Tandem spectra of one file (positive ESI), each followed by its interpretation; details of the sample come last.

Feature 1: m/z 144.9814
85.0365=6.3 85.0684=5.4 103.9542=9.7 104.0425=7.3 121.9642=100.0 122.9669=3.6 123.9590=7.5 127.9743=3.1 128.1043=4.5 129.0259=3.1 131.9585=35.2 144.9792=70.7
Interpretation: Likely inorganic or metal-containing ion. Estimated probability 0.80. Retention time: 586 s.

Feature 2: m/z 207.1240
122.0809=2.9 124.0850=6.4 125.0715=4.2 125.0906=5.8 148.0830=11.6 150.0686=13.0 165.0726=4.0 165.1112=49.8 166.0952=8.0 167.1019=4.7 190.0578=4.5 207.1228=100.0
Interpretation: Ion formula C10H15N4O+; adduct and structure open. A better scan would help confirm this. Retention time: 560 s.

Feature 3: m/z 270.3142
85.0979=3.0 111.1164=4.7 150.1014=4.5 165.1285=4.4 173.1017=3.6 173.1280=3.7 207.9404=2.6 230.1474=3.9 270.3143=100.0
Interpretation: Ion formula C18H40N+; adduct and structure open. A better scan would help confirm this. Retention time: 559 s.

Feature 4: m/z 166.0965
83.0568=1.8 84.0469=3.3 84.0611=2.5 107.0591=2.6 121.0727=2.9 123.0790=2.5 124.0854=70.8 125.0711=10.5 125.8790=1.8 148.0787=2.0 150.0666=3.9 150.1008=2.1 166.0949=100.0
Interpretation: Mass differences fit C2H2O to 124.0854. Low-mass fragments fit 125.0711 C6H9N2O+. Formula: undetermined. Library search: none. Retention time: 572 s.

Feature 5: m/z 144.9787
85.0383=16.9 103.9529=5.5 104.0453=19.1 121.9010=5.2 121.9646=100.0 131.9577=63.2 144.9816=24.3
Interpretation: Likely inorganic or metal-containing ion. Estimated probability 0.80. Retention time: 580 s.

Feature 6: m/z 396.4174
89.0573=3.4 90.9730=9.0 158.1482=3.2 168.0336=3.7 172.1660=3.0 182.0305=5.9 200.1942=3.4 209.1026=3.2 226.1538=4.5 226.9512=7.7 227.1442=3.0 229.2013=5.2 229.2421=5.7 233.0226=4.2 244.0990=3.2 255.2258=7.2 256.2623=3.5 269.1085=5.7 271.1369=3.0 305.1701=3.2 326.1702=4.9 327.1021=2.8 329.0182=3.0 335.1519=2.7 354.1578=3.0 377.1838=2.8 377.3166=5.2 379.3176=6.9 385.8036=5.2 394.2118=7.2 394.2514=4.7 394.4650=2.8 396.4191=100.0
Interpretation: Tentative composition C26H54NO+. A better scan would help confirm this. Retention time: 564 s.

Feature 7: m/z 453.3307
89.0570=8.8 139.0727=3.9 [C6H12NaO2+] 139.1058=6.9 187.0357=68.1 [C9H8NaO3+] 284.1591=6.6 389.3180=4.2 409.1719=6.9 409.2194=5.9 435.3267=5.9 435.3630=5.4 437.0351=4.4 450.2886=3.9 451.3099=8.1 453.3307=100.0 [precursor]
Interpretation: Tentative composition C28H46NaO3+. Another ion of the same compound would help confirm this. Estimated probability 0.56. Retention time: 554 s.

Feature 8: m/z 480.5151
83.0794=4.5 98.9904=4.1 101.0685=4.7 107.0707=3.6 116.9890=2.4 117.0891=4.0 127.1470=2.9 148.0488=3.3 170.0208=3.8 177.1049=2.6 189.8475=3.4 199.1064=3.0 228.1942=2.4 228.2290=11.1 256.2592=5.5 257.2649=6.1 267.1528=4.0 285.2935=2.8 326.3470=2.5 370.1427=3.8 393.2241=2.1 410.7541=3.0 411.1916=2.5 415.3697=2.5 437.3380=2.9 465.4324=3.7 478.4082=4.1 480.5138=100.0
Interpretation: Tentative composition C32H66NO+. A better scan would help confirm this. Retention time: 573 s.

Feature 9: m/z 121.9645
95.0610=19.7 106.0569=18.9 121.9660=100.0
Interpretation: Likely inorganic or metal-containing ion. A better scan would help confirm this. Estimated probability 0.65. Retention time: 593 s.

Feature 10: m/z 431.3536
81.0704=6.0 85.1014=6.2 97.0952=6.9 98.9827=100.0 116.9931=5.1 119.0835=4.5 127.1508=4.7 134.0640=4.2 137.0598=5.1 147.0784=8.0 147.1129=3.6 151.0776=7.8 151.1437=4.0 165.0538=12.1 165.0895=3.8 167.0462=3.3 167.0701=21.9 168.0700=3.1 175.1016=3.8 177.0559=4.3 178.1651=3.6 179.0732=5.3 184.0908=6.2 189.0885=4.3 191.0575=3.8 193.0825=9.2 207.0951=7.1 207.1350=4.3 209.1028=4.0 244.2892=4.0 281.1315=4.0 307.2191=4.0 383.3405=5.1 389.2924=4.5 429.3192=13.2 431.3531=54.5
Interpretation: Tentative composition C28H47O3+. A better scan would help confirm this. Much of the strong signal is not assigned to this ion. Retention time: 553 s.

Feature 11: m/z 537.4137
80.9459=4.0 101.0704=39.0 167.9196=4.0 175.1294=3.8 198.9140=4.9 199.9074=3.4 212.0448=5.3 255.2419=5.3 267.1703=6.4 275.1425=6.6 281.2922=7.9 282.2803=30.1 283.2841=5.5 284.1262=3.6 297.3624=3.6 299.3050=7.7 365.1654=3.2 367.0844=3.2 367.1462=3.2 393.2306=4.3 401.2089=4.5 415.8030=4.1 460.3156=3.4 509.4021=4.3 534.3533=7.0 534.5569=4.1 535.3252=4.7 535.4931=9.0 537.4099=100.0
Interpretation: Tentative composition C30H58NaO6+. Another ion of the same compound would help confirm this. Retention time: 558 s.

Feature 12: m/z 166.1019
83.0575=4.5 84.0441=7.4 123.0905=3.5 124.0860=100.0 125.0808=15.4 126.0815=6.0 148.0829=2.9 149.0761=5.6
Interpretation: Formula: undetermined. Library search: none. Retention time: 603 s.

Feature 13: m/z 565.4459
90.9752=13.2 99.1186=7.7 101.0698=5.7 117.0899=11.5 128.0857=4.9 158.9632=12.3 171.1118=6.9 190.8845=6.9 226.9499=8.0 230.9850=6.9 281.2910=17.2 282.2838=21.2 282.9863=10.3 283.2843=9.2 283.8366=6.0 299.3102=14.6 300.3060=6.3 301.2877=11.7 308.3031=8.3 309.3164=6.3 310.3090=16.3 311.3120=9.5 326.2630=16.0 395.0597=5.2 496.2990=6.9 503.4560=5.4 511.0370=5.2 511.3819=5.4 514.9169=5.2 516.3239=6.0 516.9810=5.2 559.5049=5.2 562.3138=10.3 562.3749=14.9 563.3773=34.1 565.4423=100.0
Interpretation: Tentative composition C32H62NaO6+. Another ion of the same compound would help confirm this. Retention time: 586 s.

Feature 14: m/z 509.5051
125.1342=4.4 135.0799=4.7 [C9H11O+] 152.0178=4.6 176.1355=2.7 185.8828=4.6 220.9671=3.2 225.2271=4.0 226.9422=3.4 253.2670=22.1 254.2478=45.9 [C16H32NO+] 255.2357=4.7 271.2757=22.4 281.2940=6.6 [C18H37N2+] 282.2787=45.2 [C18H36NO+] 283.1713=3.9 283.2878=13.5 298.0002=3.0 299.2990=25.5 305.9883=5.7 311.3163=3.0 365.2842=2.7 451.2561=3.5 469.0734=4.4 489.4586=3.7 506.3449=3.7 506.9972=3.2 507.3156=3.2 507.3599=3.0 509.5047=100.0 [precursor]
Interpretation: Tentative composition C32H65N2O2+. A better scan would help confirm this. Estimated probability 0.77. Retention time: 584 s.
Candidates for C32H64N2O2 [M+H]+, with the chance of each: 0.11 N-[2-(tetradecanoylamino)ethyl]hexadecanamide, CCCCCCCCCCCCCCCC(=O)NCCNC(=O)CCCCCCCCCCCCC | 0.03 N-[4-(tetradecanoylamino)butyl]tetradecanamide, CCCCCCCCCCCCCC(=O)NCCCCNC(=O)CCCCCCCCCCCCC | 0.86 not listed

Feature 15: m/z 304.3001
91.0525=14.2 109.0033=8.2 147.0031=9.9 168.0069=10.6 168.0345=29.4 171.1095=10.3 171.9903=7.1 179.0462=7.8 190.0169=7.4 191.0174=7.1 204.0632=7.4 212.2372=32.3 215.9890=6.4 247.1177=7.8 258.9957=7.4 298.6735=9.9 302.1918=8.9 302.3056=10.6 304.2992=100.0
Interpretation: Ion formula C21H38N+; adduct and structure open. Retention time: 602 s.

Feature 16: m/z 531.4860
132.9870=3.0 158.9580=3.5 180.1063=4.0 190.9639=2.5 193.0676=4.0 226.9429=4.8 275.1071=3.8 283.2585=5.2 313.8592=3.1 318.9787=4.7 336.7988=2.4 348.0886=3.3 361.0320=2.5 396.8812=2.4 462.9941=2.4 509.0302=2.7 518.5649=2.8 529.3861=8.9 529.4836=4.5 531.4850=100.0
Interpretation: Tentative composition C32H64N2NaO2+. Another ion of the same compound would help confirm this. Retention time: 584 s.

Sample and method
Source: Homo sapiens
Acquired on: maXis impact HD
Material: stool (fecal swab)
Extract: 90% ethanol-water
Method: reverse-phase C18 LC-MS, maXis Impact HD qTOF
Dataset: American Gut Phase 1 - Metabolomics
